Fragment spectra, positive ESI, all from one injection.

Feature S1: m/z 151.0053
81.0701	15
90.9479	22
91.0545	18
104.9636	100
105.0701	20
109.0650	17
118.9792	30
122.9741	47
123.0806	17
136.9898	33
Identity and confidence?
Likely inorganic or metal-containing ion. Eluted at 13.9 min.

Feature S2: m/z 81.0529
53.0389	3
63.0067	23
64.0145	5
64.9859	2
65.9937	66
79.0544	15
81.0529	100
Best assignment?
Tentative composition C5H6N+. The selected precursor is its M+1 isotope peak. Eluted at 13.9 min.

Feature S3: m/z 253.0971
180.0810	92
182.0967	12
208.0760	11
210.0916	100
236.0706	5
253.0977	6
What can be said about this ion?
[M+H]+ of C15H12N2O2; best candidate, uncertain: Oxcarbazepine, NC(=O)N1c2ccccc2CC(=O)c2ccccc21. Likely class: Benzazepines. Eluted at 13.9 min.
Annotated peaks: 253.0977 C15H13N2O2+ (precursor); 236.0706 C15H10NO2+; 210.0916 C14H12NO+; 208.0760 C14H10NO+; 182.0967 C13H12N+; 180.0810 C13H10N+
Possible structures for C15H12N2O2 [M+H]+ (probability): Oxcarbazepine, NC(=O)N1c2ccccc2CC(=O)c2ccccc21 (0.61); Carbamazepine-10,11-epoxide, NC(=O)N1c2ccccc2C2OC2c2ccccc21 (0.19); none of these (0.20)

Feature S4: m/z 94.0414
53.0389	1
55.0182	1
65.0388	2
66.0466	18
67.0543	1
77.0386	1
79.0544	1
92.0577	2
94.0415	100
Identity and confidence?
Losses from the precursor: CO to 66.0466. Fragments with one fitting formula: 65.0388 C5H5+, 53.0389 C4H5+. Eluted at 14.1 min.

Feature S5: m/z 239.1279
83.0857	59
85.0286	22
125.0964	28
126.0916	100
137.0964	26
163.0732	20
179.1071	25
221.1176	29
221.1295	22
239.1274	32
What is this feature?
Likely formula C13H18O4 ([M+H]+, ion C13H19O4+). Eluted at 13.9 min.
Annotated peaks: 239.1274 C13H19O4+ (precursor); 221.1176 C13H17O3+; 179.1071 C11H15O2+; 137.0964 C9H13O+; 125.0964 C8H13O+; 85.0286 C4H5O2+; 83.0857 C6H11+

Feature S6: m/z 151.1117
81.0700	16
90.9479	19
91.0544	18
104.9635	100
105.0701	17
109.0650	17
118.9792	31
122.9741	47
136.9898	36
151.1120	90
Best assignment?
Tentative composition C10H15O+. Eluted at 13.9 min.

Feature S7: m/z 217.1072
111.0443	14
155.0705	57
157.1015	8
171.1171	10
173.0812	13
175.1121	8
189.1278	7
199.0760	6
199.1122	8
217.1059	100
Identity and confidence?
Candidate ion formulas, none certain: C10H17O5+ (score 0.57, explains 39%). If right, neutral C10H16O5, [M+H]+. Assuming C10H17O5+: fragments: 173.0812 C8H13O4+, 155.0705 C8H11O3+, 111.0443 C6H7O2+. Eluted at 13.9 min.

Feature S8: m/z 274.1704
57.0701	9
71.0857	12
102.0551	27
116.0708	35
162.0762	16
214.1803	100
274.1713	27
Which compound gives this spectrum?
Fragments with one fitting formula: 71.0857 C5H11+, 57.0701 C4H9+. Eluted at 14.0 min.

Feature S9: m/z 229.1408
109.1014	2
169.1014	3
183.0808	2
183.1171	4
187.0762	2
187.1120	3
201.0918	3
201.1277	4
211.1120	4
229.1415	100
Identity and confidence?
No confident match or formula. Eluted at 13.9 min.

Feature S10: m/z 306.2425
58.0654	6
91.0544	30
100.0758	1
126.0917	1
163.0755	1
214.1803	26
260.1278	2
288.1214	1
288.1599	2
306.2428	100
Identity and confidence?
Likely formula C19H32NO2 ([M]+, ion C19H32NO2+). Eluted at 14.1 min.
Annotated peaks: 306.2428 C19H32NO2+ (precursor); 214.1803 C12H24NO2+; 91.0544 C7H7+; 58.0654 C3H8N+
Possible structures (probability): C[N+](C)(CCCCCCCCCC(=O)O)Cc1ccccc1 as [M]+ (in silico) (0.16); O=C(O)CCCCCCCCCCCNCc1ccccc1 as [M+H]+ (in silico) (0.03); none of these (0.81)

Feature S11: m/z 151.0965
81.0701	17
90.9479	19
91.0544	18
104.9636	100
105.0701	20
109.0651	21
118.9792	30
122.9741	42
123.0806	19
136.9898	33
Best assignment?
Likely formula C6H14O4 ([M+H]+, ion C6H15O4+). Much of the strong signal is not assigned to this ion. Eluted at 13.9 min.

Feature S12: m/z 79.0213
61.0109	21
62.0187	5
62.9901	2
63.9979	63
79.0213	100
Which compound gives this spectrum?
Best structure, with high confidence: Dimethyl sulfoxide, C[S+](C)[O-] (C2H6OS, [M+H]+). Eluted at 13.9 min.
Annotated peaks: 79.0213 C2H7OS+ (precursor); 61.0109 C2H5S+
Possible structures for C2H6OS [M+H]+ (probability): Dimethyl sulfoxide, C[S+](C)[O-] (0.90); none of these (0.10)

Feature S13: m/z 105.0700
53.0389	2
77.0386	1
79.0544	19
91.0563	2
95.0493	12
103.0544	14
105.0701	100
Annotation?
The ion is C8H9+. Eluted at 14.1 min.

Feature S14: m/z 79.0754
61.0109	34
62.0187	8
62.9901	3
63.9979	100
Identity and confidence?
Tentative composition C3H11O2+. Another ion of the same compound would help confirm this. Eluted at 14.0 min.

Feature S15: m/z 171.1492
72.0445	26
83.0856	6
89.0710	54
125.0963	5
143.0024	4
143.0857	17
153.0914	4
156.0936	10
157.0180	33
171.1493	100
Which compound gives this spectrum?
Tentatively 3-Cyclohexyl-1,1-dimethylurea, CN(C)C(=O)NC1CCCCC1 or a related isomer (C9H18N2O, [M+H]+). Eluted at 14.1 min.
Annotated peaks: 171.1493 C9H19N2O+ (precursor); 125.0963 C8H13O+; 89.0710 C3H9N2O+; 83.0856 C6H11+; 72.0445 C3H6NO+
Possible structures for C9H18N2O [M+H]+ (probability): 3-Cyclohexyl-1,1-dimethylurea, CN(C)C(=O)NC1CCCCC1 (0.28); none of these (0.72)

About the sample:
MS platform: Q Exactive HF
Extract: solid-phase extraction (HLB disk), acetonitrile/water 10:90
Material: river surface water
Setting: river, Luxembourg monitoring
Method: LC-HRMS Q Exactive HF, positive mode
Title: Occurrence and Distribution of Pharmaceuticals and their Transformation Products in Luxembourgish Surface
